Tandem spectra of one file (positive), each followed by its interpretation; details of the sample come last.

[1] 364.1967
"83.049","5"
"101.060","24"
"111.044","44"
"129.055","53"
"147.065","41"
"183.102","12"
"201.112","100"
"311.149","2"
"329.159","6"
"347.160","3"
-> Tentatively 6-[4-(5-carboxypentanoyloxy)butoxy]-6-oxohexanoic acid, O=C(O)CCCCC(=O)OCCCCOC(=O)CCCCC(=O)O or a related isomer (C16H26O8, [M+NH4]+). Retention 4.6 min.
Fragment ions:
m/z 329.159 C16H25O7+ (loss of H2O + NH3)
m/z 201.112 C10H17O4+
m/z 183.102 C10H15O3+
m/z 147.065 C6H11O4+
m/z 129.055 C6H9O3+
m/z 111.044 C6H7O2+
m/z 101.060 C5H9O2+
m/z 83.049 C5H7O+
Structure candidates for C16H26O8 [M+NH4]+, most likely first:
6-[4-(5-carboxypentanoyloxy)butoxy]-6-oxohexanoic acid, O=C(O)CCCCC(=O)OCCCCOC(=O)CCCCC(=O)O 41%
6-[3-(5-carboxypentanoyloxy)butoxy]-6-oxohexanoic acid, CC(CCOC(=O)CCCCC(=O)O)OC(=O)CCCCC(=O)O 15%
other 44%

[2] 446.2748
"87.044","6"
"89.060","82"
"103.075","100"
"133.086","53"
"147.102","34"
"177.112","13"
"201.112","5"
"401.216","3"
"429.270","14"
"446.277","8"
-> Best ion formula, uncertain: C22H40NO8+. Retention 4.5 min.
Fragment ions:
m/z 446.277 precursor
m/z 201.112 C10H17O4+
m/z 177.112 C8H17O4+
m/z 147.102 C7H15O3+
m/z 133.086 C6H13O3+
m/z 103.075 C5H11O2+
m/z 89.060 C4H9O2+
m/z 87.044 C4H7O2+

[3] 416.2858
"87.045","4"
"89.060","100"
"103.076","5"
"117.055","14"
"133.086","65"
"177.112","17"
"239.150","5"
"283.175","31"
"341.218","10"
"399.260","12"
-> Ion C18H42NO9+, likely [M+NH4]+ of C18H38O9; structure open. Likely class: Organooxygen compounds. Retention 4.5 min.
Fragment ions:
m/z 399.260 C18H39O9+ (loss of NH3)
m/z 341.218 C15H33O8+ (loss of C3H9NO)
m/z 283.175 C12H27O7+
m/z 239.150 C10H23O6+
m/z 177.112 C8H17O4+
m/z 133.086 C6H13O3+
m/z 117.055 C5H9O3+
m/z 103.076 C5H11O2+
m/z 89.060 C4H9O2+
m/z 87.045 C4H7O2+
Structure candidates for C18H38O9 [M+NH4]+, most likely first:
3,6,9,12,15,18,21,24-octaoxahexacosan-1-ol, CCOCCOCCOCCOCCOCCOCCOCCOCCO 23%
other 77%

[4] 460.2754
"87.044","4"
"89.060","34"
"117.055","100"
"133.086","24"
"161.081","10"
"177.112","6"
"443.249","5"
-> [M+NH4]+ of C19H38O11, probably COC(=O)COCCOCCOCCOCCOCCOCCOCCOCCO. Likely class: Carboxylic acids and derivatives. Retention 4.6 min.
Fragment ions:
m/z 443.249 C19H39O11+ (loss of NH3)
m/z 177.112 C8H17O4+ (piece *CCOCCOCCOCCO)
m/z 161.081 C7H13O4+
m/z 133.086 C6H13O3+ (piece *CCOCCOCCO)
m/z 117.055 C5H9O3+
m/z 89.060 C4H9O2+ (piece *CCOCCO)
Structure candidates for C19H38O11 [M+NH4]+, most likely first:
COC(=O)COCCOCCOCCOCCOCCOCCOCCOCCO 74%
O=C(O)CCOCCOCCOCCOCCOCCOCCOCCOCCO 5%
other 21%

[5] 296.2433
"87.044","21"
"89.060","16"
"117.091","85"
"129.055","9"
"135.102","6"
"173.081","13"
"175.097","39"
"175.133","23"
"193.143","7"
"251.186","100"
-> Tentatively CCOCC(C)OCC(C)OCC(C)OCC(C)O (C14H30O5, [M+NH4]+). Likely class: Organooxygen compounds. Retention 4.5 min.
Fragment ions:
m/z 251.186 C12H27O5+ (loss of C2H7N)
m/z 193.143 C9H21O4+
m/z 135.102 C6H15O3+
m/z 129.055 C6H9O3+
m/z 117.091 C6H13O2+
m/z 89.060 C4H9O2+
m/z 87.044 C4H7O2+
Structure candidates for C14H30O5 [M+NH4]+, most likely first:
CCOCC(C)OCC(C)OCC(C)OCC(C)O 59%
2-[2-[2-(2-ethoxypropoxy)propoxy]propoxy]propan-1-ol, CCOC(C)COC(C)COC(C)COC(C)CO 6%
other 35%

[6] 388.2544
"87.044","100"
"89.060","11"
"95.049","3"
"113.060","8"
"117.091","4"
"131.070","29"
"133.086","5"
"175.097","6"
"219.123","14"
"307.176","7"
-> Tentatively Octaethylene glycol, OCCOCCOCCOCCOCCOCCOCCOCCO (C16H34O9, [M+NH4]+). Retention 4.4 min.
Fragment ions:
m/z 307.176 C14H27O7+ (loss of C2H11NO2)
m/z 175.097 C8H15O4+
m/z 133.086 C6H13O3+
m/z 131.070 C6H11O3+
m/z 113.060 C6H9O2+
m/z 89.060 C4H9O2+
m/z 87.044 C4H7O2+
Structure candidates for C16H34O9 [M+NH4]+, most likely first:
Octaethylene glycol, OCCOCCOCCOCCOCCOCCOCCOCCO 66%
other 34%

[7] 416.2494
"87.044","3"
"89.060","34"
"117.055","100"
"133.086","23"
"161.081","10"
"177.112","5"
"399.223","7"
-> Tentatively COC(=O)COCCOCCOCCOCCOCCOCCOCCO or a related isomer (C17H34O10, [M+NH4]+). Retention 4.2 min.
Fragment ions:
m/z 399.223 C17H35O10+ (loss of NH3)
m/z 177.112 C8H17O4+
m/z 161.081 C7H13O4+
m/z 133.086 C6H13O3+
m/z 117.055 C5H9O3+
m/z 89.060 C4H9O2+
Structure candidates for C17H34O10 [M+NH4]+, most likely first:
COC(=O)COCCOCCOCCOCCOCCOCCOCCO 38%
other 62%

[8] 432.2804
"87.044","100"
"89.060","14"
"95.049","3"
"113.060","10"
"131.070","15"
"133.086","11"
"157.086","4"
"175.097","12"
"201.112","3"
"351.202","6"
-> [M+NH4]+ of C18H38O10, probably Nonaethylene glycol, OCCOCCOCCOCCOCCOCCOCCOCCOCCO. Retention 4.6 min.
Fragment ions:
m/z 351.202 C16H31O8+ (loss of C2H11NO2)
m/z 175.097 C8H15O4+
m/z 157.086 C8H13O3+
m/z 133.086 C6H13O3+ (piece *CCOCCOCCO)
m/z 131.070 C6H11O3+
m/z 113.060 C6H9O2+
m/z 89.060 C4H9O2+ (piece *CCOCCO)
m/z 87.044 C4H7O2+
Structure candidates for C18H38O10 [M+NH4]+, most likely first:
Nonaethylene glycol, OCCOCCOCCOCCOCCOCCOCCOCCOCCO 79%
other 21%

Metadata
Source given for the study: environmental samples
Instrument: Q Exactive
Study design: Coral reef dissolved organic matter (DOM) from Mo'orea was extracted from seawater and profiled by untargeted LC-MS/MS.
Method: Q Exactive LC-MS/MS, PPL extract
Material: seawater DOM (PPL extract)
Setting: coral reef, Mo'orea
Study: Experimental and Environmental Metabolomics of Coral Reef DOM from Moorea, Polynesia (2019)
